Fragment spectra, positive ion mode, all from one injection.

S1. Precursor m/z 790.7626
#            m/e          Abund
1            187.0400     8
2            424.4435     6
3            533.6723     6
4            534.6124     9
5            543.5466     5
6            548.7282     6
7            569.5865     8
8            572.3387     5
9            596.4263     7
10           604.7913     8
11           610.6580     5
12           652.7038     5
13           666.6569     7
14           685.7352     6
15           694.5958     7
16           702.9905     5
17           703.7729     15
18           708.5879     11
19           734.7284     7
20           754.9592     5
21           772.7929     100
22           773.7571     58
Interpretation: Tentative composition C51H100NO4+. This scan alone may not settle the call. Eluted at 28.5 min.

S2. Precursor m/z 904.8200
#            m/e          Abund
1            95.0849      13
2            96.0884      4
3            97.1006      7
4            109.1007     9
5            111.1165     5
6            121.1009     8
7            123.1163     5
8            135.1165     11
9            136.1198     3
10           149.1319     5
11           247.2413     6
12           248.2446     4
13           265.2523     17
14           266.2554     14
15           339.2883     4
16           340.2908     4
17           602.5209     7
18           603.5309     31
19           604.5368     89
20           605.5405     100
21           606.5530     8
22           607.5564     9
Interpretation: Tentative composition C57H108NO6+. What was isolated is the M+2 isotope of that ion. Eluted at 28.5 min.

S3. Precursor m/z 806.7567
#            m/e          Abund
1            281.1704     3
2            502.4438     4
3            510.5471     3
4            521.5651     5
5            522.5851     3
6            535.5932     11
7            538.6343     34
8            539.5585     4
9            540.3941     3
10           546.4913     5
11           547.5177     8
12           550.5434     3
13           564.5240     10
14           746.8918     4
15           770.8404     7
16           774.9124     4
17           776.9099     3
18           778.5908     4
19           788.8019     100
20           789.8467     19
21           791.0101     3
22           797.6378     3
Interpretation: Tentative composition C51H100NO5+. Eluted at 28.2 min.

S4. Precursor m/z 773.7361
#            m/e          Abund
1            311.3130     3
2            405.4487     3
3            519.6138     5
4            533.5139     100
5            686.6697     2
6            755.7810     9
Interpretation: Tentative composition C51H97O4+. Another ion of the same compound would help confirm this. Some main peaks are unassigned, so the spectrum may be mixed. Eluted at 28.5 min.

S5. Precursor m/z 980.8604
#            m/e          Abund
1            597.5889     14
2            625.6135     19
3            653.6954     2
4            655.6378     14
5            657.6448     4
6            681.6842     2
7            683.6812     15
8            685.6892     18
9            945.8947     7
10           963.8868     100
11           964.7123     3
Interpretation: Tentative composition C63H114NO6+. This scan alone may not settle the call. Some main peaks are unassigned, so the spectrum may be mixed. Eluted at 28.6 min.

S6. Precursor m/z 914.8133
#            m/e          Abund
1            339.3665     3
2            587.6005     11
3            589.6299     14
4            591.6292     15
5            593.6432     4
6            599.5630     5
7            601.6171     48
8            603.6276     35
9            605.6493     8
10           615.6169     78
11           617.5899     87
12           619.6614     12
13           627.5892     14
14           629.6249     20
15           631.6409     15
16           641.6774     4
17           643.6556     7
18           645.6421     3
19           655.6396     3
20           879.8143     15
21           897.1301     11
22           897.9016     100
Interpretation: Tentative composition C58H108NO6+. Eluted at 28.2 min.

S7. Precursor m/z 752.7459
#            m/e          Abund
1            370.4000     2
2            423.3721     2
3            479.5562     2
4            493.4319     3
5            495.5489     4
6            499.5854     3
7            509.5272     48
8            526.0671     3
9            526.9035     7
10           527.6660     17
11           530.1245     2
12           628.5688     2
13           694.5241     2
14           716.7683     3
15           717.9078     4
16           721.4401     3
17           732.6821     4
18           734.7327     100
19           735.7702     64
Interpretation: Tentative composition C48H98NO4+. Eluted at 28.6 min.

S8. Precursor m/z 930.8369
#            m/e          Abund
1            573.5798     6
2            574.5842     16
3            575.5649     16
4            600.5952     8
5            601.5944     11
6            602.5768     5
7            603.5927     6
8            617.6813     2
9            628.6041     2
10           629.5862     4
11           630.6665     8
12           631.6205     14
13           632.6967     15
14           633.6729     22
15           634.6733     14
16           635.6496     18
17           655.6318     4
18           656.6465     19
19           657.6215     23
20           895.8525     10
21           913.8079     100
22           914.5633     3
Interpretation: Tentative composition C59H110NO6+. What was isolated is the M+2 isotope of that ion. Confidence 0.71. Eluted at 28.6 min.

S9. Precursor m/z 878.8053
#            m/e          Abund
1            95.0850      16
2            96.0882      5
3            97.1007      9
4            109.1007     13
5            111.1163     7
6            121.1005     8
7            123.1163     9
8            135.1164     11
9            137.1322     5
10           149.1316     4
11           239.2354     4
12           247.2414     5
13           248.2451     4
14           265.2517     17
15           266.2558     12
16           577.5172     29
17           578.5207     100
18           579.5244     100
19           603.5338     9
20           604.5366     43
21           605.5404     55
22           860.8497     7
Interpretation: Ion formula C55H106NO6+; adduct and structure open. What was isolated is the M+2 isotope of that ion. Eluted at 28.4 min.

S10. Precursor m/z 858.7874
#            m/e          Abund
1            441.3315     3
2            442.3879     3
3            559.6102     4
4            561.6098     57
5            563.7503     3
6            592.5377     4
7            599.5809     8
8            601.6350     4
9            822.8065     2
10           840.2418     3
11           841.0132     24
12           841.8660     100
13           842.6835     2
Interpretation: Tentative composition C55H104NO5+. This scan alone may not settle the call. Some main peaks are unassigned, so the spectrum may be mixed. Eluted at 28.3 min.

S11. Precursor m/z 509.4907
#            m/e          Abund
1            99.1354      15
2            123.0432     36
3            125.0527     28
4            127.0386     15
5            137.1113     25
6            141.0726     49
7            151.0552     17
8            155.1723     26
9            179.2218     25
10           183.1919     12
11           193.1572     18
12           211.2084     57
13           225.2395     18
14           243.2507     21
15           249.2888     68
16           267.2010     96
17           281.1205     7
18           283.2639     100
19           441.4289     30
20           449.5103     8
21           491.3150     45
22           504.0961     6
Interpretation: Mass differences fit C5H8 to 441.4289. Low-mass fragments fit 127.0386 C6H7O3+. Eluted at 28.6 min.

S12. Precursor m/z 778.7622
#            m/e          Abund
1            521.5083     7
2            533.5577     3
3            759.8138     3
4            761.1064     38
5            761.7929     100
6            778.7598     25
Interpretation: Tentative composition C50H100NO4+. This scan alone may not settle the call. Some main peaks are unassigned, so the spectrum may be mixed. Eluted at 28.7 min.

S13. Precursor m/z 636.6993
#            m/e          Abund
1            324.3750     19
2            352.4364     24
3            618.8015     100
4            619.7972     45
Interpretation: Likely inorganic or metal-containing ion. Confidence 0.80. Eluted at 28.2 min.

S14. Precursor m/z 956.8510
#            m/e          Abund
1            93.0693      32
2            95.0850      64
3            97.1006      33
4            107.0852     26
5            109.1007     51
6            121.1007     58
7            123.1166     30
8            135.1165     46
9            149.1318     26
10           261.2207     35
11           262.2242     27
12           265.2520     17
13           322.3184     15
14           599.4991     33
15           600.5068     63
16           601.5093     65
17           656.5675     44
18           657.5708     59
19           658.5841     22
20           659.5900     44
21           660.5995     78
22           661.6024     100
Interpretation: Tentative composition C61H112NO6+. What was isolated is the M+2 isotope of that ion. Confidence 0.69. Eluted at 28.7 min.

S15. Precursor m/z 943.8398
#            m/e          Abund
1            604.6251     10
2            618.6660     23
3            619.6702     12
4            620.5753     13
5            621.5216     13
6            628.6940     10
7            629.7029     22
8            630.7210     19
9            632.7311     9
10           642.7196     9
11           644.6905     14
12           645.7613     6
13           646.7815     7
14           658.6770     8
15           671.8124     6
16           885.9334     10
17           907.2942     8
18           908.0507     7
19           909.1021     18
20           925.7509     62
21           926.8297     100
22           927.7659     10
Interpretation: Tentative composition C59H111N2O6+. Another ion of the same compound would help confirm this. Eluted at 28.5 min.

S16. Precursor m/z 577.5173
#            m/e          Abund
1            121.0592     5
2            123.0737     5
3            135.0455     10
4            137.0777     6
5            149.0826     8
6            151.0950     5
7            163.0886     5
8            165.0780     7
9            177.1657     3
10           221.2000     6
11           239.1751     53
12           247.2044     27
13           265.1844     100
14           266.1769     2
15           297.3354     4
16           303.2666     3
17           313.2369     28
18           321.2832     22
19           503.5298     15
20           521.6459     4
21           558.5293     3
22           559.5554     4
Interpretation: Ion formula C37H69O4+; adduct and structure open. This scan alone may not settle the call. Eluted at 28.4 min.

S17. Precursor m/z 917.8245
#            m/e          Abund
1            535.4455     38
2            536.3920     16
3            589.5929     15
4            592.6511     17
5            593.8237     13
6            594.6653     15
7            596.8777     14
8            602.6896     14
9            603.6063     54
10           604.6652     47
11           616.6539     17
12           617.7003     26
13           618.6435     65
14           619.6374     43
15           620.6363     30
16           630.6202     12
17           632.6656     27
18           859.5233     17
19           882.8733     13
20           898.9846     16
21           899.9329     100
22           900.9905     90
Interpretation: Tentative composition C57H109N2O6+. Another ion of the same compound would help confirm this. Eluted at 28.4 min.

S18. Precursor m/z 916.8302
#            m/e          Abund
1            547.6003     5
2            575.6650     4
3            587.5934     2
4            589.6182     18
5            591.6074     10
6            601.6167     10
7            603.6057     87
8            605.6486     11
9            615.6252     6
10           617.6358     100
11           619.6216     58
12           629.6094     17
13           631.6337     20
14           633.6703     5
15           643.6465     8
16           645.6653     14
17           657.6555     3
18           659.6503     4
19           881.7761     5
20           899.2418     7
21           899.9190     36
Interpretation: Tentative composition C58H110NO6+. Eluted at 28.8 min.

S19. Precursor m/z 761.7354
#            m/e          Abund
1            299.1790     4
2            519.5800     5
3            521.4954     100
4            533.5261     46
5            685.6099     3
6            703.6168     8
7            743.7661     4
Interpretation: Tentative composition C50H97O4+. This scan alone may not settle the call. Eluted at 28.7 min.

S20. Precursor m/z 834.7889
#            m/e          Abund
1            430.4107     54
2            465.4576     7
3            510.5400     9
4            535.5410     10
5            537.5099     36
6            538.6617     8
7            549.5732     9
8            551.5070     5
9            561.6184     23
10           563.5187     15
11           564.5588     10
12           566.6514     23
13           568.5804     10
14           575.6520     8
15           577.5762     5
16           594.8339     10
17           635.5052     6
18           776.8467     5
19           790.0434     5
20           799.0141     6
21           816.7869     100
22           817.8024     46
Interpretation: C53H104NO5+; most likely C53H103NO5 as [M+H]+. No structure assigned. Eluted at 28.8 min.

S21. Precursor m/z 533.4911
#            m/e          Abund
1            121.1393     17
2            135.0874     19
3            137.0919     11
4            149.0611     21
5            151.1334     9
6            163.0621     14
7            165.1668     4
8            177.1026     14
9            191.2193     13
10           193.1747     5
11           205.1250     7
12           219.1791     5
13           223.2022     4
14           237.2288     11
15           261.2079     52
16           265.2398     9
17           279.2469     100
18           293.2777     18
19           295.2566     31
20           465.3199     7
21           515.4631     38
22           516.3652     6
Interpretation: Tentative composition C35H65O3+. This scan alone may not settle the call. Some main peaks are unassigned, so the spectrum may be mixed. Eluted at 28.5 min.

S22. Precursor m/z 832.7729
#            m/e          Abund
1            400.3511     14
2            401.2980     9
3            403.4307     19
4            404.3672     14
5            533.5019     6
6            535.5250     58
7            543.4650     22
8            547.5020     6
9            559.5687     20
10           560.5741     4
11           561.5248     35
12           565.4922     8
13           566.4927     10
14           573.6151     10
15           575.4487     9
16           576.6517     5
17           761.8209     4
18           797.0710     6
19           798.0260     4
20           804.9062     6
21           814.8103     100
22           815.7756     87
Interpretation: Tentative composition C53H102NO5+. Eluted at 28.2 min.

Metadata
Source given for the study: soil microbial community
Instrument: LTQ Orbitrap Velos Pro
Run details: method: LC-MS/MS positive mode, reversed-phase lipidomics; treatment: rewetting with water to 19% gravimetric water; material: arid grassland soil; time: 10 min after wet-up
Data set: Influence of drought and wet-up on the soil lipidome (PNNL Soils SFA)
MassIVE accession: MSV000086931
